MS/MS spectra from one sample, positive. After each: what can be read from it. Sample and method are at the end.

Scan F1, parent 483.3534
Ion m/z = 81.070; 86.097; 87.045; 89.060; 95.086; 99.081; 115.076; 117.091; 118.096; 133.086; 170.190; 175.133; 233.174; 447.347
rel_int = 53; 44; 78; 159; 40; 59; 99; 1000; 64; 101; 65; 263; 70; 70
assignment = C6H9+; -; C4H7O2+; C4H9O2+; C7H11+; C6H11O+; C6H11O2+; C6H13O2+; -; -; -; C9H19O3+; C12H25O4+; -
Call: [M+H]+ of C24H50O9; best candidate, uncertain: PPG (8), CC(O)COC(C)COC(C)COC(C)COC(C)COC(C)COC(C)COC(C)CO. Likely class: Organooxygen compounds. Retention 3.8 min.
Structure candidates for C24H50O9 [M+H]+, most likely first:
- PPG (8), CC(O)COC(C)COC(C)COC(C)COC(C)COC(C)COC(C)COC(C)CO 61%
- OCCCOCCCOCCCOCCCOCCCOCCCOCCCOCCCO 3%
- CC(O)COC(C)COC(C)COC(C)COCC(C)OCC(C)OCC(C)OCC(C)O 3%
- something else 33%

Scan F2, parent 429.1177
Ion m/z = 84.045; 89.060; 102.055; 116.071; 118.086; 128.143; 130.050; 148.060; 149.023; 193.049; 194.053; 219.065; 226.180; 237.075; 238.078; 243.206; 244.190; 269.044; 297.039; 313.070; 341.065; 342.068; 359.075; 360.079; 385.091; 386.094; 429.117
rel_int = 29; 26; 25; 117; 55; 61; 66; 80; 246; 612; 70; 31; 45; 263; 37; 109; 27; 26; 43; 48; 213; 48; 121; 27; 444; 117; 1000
assignment = -; C4H9O2+; -; -; -; -; -; -; C8H5O3+; C10H9O4+; -; C12H11O4+; -; C12H13O5+; -; -; -; C15H9O5+; C16H9O6+; C17H13O6+; C18H13O7+ loss of C4H8O2; -; C18H15O8+ loss of C4H6O; -; C20H17O8+ loss of C2H4O; -; C22H21O9+ precursor
Call: Ion C22H21O9+, likely [M+H]+ of C22H20O9; structure open. Likely class: Carboxylic acids and derivatives. Retention 3.9 min.
Structure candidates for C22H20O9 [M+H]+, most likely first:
- O=C1OCCOCCOC(=O)c2ccc(cc2)C(=O)OCCOC(=O)c2ccc1cc2 52%
- O=C1OCCOCCOC(=O)c2cccc(c2)C(=O)OCCOC(=O)c2cccc1c2 8%
- something else 40%

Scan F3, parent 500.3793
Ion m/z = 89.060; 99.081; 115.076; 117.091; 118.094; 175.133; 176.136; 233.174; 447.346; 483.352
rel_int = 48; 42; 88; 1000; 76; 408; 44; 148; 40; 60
assignment = C4H9O2+ (piece *COC(C)CO); C6H11O+; C6H11O2+; C6H13O2+; -; C9H19O3+; -; C12H25O4+; -; C24H51O9+ loss of NH3
Call: Likely PPG (8), CC(O)COC(C)COC(C)COC(C)COC(C)COC(C)COC(C)COC(C)CO (C24H50O9, [M+NH4]+). Likely class: Organooxygen compounds. Retention 3.9 min.
Structure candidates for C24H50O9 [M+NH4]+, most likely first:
- PPG (8), CC(O)COC(C)COC(C)COC(C)COC(C)COC(C)COC(C)COC(C)CO 76%
- OCCCOCCCOCCCOCCCOCCCOCCCOCCCOCCCO 5%
- CC(O)COC(C)COC(C)COC(C)COCC(C)OCC(C)OCC(C)OCC(C)O 4%
- something else 15%

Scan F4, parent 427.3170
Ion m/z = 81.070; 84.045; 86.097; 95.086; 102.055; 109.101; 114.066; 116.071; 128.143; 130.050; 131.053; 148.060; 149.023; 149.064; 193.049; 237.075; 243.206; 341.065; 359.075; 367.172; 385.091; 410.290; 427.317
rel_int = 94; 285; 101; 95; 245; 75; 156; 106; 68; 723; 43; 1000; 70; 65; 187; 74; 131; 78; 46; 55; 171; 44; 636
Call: Small ions: 130.050 C5H8NO3+, 128.143 C8H18N+, 116.071 C5H10NO2+, 109.101 C8H13+, 102.055 C4H8NO2+, 95.086 C7H11+, 86.097 C5H12N+, 84.045 C4H6NO+, 81.070 C6H9+. Possible markers: 84.045 (glutamate or glutamine fragment). Retention 3.9 min.

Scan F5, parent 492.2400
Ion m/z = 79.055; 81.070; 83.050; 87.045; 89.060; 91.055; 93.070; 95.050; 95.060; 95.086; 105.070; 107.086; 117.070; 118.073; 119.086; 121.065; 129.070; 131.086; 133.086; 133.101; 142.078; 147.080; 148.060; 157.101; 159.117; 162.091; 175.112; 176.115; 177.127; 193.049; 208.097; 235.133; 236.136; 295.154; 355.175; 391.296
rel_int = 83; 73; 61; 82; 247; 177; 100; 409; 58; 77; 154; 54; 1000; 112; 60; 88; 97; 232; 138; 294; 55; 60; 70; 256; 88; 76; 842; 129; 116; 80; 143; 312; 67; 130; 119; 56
assignment = C6H7+; C6H9+; C5H7O+; C4H7O2+; C4H9O2+; C7H7+; C7H9+; C6H7O+; -; C7H11+; C8H9+; C8H11+; C9H9+; -; C9H11+; C8H9O+; C10H9+; C10H11+; -; -; -; C10H11O+; -; C12H13+; C12H15+; C10H12NO+; C12H15O+; -; C12H17O+; C10H9O4+; C11H14NO3+; C14H19O3+; -; C16H23O5+; C18H27O7+; -
Call: Ion C22H38NO11+, likely [M+NH4]+ of C22H34O11; structure open. Retention 3.9 min.

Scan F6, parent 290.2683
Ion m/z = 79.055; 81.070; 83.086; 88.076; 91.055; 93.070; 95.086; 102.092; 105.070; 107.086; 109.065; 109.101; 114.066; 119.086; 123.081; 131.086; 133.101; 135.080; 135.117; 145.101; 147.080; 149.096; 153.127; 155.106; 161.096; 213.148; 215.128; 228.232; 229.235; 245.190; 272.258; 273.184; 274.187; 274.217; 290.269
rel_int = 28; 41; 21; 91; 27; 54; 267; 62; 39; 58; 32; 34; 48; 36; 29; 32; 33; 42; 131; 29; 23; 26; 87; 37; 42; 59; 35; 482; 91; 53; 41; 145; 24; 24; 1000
assignment = C6H7+; C6H9+; C6H11+; C4H10NO+; C7H7+; C7H9+; C7H11+; C5H12NO+; C8H9+; C8H11+; C7H9O+; C8H13+; -; C9H11+; C8H11O+; -; -; -; C10H15+; -; -; -; C10H17O+; C9H15O2+; -; -; -; C14H30NO+ loss of C2H6O2; -; -; C16H34NO2+ loss of H2O; -; -; -; C16H36NO3+ precursor
Call: Best ion formula, uncertain: C16H36NO3+. Retention 3.9 min.
Structure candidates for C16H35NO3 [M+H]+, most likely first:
- 2-[decyl-[2-(2-hydroxyethoxy)ethyl]amino]ethanol, CCCCCCCCCCN(CCO)CCOCCO 49%
- something else 51%

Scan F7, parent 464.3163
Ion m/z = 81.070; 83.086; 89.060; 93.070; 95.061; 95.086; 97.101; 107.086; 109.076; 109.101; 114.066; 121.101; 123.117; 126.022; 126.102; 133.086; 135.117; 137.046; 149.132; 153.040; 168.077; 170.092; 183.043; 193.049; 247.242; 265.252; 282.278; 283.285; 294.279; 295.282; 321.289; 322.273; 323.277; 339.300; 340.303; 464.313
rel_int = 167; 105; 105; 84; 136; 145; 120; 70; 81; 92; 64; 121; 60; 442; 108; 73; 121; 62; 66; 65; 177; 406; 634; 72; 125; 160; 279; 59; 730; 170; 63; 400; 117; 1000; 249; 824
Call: Small ions: 170.092 C7H12N3O2+, 168.077 C7H10N3O2+, 149.132 C11H17+, 135.117 C10H15+, 126.102 C6H12N3+, 123.117 C9H15+, 121.101 C9H13+, 109.101 C8H13+, 109.076 C6H9N2+, 107.086 C8H11+, 97.101 C7H13+, 95.086 C7H11+, 95.061 C5H7N2+, 93.070 C7H9+, 89.060 C4H9O2+, 83.086 C6H11+, 81.070 C6H9+. Retention 3.9 min.

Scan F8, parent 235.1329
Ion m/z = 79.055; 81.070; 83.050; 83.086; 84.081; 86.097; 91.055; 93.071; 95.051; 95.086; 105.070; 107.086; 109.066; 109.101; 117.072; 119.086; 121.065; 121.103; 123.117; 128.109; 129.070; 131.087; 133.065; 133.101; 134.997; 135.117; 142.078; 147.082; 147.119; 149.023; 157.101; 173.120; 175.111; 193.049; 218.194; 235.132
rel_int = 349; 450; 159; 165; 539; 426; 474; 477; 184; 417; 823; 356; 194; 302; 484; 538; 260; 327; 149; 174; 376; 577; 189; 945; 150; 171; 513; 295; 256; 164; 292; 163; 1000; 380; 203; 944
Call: Precursor loses C2H4O2 to 175.111. Small ions: 157.101 C12H13+, 135.117 C10H15+, 129.070 C10H9+, 123.117 C9H15+, 121.065 C8H9O+, 119.086 C9H11+, 109.101 C8H13+, 107.086 C8H11+, 105.070 C8H9+, 95.086 C7H11+, 91.055 C7H7+, 86.097 C5H12N+, 84.081 C5H10N+, 83.086 C6H11+, 83.050 C5H7O+, 81.070 C6H9+, 79.055 C6H7+. Possible markers: 91.055 (benzyl or tropylium), 86.097 (leucine or isoleucine immonium), 84.081 (lysine or pipecolate immonium). Retention 3.9 min.

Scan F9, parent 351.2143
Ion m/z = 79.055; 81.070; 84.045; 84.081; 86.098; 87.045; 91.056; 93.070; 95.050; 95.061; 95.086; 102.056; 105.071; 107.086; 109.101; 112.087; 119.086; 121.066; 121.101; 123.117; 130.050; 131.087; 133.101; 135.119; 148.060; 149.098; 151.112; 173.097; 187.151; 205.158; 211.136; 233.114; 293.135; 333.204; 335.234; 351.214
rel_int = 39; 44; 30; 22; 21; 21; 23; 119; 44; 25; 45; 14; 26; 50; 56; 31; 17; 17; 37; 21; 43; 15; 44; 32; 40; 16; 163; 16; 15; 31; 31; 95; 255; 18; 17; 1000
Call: Ranked ion formulas (unconfirmed): C16H27N6O3+ 0.53. Top candidate: [M+H]+ of C16H26N6O3. If C16H27N6O3+: assigned ions: 333.204 C16H25N6O2+, 293.135 C12H17N6O3+, 233.114 C10H13N6O+, 173.097 C12H13O+, 151.112 C10H15O+, 130.050 C5H8NO3+, 123.117 C9H15+, 121.101 C9H13+, 119.086 C9H11+, 112.087 C5H10N3+, 109.101 C8H13+, 107.086 C8H11+, 95.086 C7H11+, 95.061 C5H7N2+, 95.050 C6H7O+, 93.070 C7H9+, 87.045 C4H7O2+, 84.081 C5H10N+, 84.045 C4H6NO+, 81.070 C6H9+, 79.055 C6H7+. Retention 3.9 min.

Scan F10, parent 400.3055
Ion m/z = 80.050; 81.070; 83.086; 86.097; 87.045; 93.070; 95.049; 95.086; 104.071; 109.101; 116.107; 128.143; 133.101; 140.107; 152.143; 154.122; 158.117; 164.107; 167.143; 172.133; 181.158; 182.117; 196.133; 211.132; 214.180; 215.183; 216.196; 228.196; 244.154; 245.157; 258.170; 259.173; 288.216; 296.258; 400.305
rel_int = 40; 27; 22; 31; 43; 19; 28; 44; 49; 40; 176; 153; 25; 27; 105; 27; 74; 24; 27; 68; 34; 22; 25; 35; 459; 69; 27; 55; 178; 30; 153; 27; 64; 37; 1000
assignment = C5H6N+; C6H9+; C6H11+; C5H12N+; C4H7O2+; C7H9+; C6H7O+; C7H11+; C4H10NO2+; C8H13+; C6H14NO+; C8H18N+; -; C8H14NO+; C10H18N+; C9H16NO+; C8H16NO2+; C10H14NO+; C11H19O+; C9H18NO2+; C12H21O+; C10H16NO2+; C11H18NO2+; C12H19O3+; C12H24NO2+; -; C12H26NO2+; C13H26NO2+; C12H22NO4+; -; C13H24NO4+; -; C15H30NO4+; C18H34NO2+; C22H42NO5+ precursor
Call: Ion C22H42NO5+, likely [M]+ of C22H42NO5; structure open. Retention 3.9 min.
Structure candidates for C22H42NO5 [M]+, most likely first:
- CCC=CCCC(O)C[N+](CCO)(CC(O)CCC=CCC)C(CC)C(=O)O 13%
- something else 87%

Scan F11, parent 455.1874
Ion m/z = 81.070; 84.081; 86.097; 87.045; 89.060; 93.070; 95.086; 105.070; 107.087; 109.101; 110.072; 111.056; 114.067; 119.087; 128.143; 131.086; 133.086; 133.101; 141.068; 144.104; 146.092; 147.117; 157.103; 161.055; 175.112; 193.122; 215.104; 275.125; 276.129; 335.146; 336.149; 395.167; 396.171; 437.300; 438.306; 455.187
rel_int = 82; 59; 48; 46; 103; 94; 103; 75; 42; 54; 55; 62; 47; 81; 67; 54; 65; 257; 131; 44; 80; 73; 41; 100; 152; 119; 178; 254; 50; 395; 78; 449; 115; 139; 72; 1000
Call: Precursor loses C2H4O2 to 395.167, C6H12O6 to 275.125. Small ions: 147.117 C11H15+, 146.092 C5H12N3O2+, 131.086 C10H11+, 128.143 C8H18N+, 111.056 C5H7N2O+, 109.101 C8H13+, 105.070 C8H9+, 95.086 C7H11+, 93.070 C7H9+, 89.060 C4H9O2+, 87.045 C4H7O2+, 86.097 C5H12N+, 84.081 C5H10N+, 81.070 C6H9+. Possible markers: 89.060 (polyethylene glycol unit). Retention 3.9 min.

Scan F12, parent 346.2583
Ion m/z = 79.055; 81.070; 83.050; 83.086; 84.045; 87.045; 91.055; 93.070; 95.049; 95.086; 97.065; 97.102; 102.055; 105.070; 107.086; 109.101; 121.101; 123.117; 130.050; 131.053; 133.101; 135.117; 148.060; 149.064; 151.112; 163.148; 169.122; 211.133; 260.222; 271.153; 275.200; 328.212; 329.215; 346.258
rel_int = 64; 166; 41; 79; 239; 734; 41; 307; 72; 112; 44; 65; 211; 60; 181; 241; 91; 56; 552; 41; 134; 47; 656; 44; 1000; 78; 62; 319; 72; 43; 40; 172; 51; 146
assignment = C6H7+; C6H9+; C5H7O+; C6H11+; -; C4H7O2+; C7H7+; C7H9+; C6H7O+; C7H11+; C6H9O+; C7H13+; -; C8H9+; C8H11+; C8H13+; C9H13+; C9H15+; -; -; -; C10H15+; -; -; C10H15O+; C12H19+; C10H17O2+; -; C14H30NO3+ loss of C4H6O2; -; C18H27O2+ loss of H9NO3; -; -; C18H36NO5+ precursor
Call: Best ion formula, uncertain: C18H36NO5+. This scan alone may not settle the call. Retention 3.9 min.

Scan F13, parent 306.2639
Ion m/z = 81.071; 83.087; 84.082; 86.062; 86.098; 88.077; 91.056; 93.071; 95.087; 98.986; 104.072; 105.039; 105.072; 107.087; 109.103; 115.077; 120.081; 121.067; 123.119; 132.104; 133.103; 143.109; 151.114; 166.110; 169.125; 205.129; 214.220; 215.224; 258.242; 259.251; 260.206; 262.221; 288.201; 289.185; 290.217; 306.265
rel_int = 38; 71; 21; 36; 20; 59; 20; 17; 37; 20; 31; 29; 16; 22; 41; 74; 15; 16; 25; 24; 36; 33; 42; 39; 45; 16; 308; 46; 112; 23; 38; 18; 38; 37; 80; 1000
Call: Best ion formula, uncertain: C16H36NO4+. The call may need more than this one scan. Retention 4.0 min.

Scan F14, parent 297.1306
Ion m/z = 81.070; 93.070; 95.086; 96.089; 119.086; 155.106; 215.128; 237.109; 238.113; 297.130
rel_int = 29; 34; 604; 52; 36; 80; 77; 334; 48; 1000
assignment = C6H9+; C7H9+; C7H11+; -; C9H11+; C9H15O2+; C11H19O4+ loss of C2H3NaO2; C11H18NaO4+ loss of C2H4O2; -; C13H22NaO6+ precursor
Call: Ion C13H22NaO6+, likely [M+Na]+ of C13H22O6; structure open. Retention 4.0 min.
Structure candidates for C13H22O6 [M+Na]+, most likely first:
- (3,5-diacetyloxy-2,4-dimethylpentyl) acetate, CC(=O)OCC(C)C(OC(C)=O)C(C)COC(C)=O 5%
- 2,2-bis(acetyloxymethyl)pentyl acetate, CCCC(COC(C)=O)(COC(C)=O)COC(C)=O 5%
- 4,7-diacetyloxyheptyl acetate, CC(=O)OCCCC(CCCOC(C)=O)OC(C)=O 4%
- something else 86%

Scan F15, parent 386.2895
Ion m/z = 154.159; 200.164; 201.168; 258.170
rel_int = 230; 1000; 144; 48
assignment = C10H20N+; C11H22NO2+; -; C13H24NO4+
Call: Best ion formula, uncertain: C21H40NO5+. Retention 4.0 min.

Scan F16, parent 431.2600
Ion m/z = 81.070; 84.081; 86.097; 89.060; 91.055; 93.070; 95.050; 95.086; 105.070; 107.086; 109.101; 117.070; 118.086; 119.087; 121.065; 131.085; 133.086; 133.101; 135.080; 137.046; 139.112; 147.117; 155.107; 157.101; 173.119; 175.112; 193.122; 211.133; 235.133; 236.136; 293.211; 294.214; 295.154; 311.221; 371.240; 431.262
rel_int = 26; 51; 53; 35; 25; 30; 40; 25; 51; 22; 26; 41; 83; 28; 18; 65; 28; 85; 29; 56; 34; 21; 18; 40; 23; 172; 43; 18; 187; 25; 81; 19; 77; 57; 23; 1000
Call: Precursor loses C2H4O2 to 371.240. Small ions: 157.101 C12H13+, 147.117 C11H15+, 131.085 C10H11+, 118.086 C5H12NO2+, 117.070 C9H9+, 109.101 C8H13+, 107.086 C8H11+, 105.070 C8H9+, 95.086 C7H11+, 95.050 C6H7O+, 93.070 C7H9+, 91.055 C7H7+, 89.060 C4H9O2+, 86.097 C5H12N+, 84.081 C5H10N+, 81.070 C6H9+. Possible markers: 89.060 (polyethylene glycol unit), 86.097 (leucine or isoleucine immonium), 84.081 (lysine or pipecolate immonium). Retention 4.0 min.

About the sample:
Source: Homo sapiens
Mass spectrometer: Q Exactive
Preparation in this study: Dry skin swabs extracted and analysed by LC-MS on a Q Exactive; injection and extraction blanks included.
Time: 14 days since placement
Material: skin swab, left hip (dry swab)
Clinical group: post rupture
Data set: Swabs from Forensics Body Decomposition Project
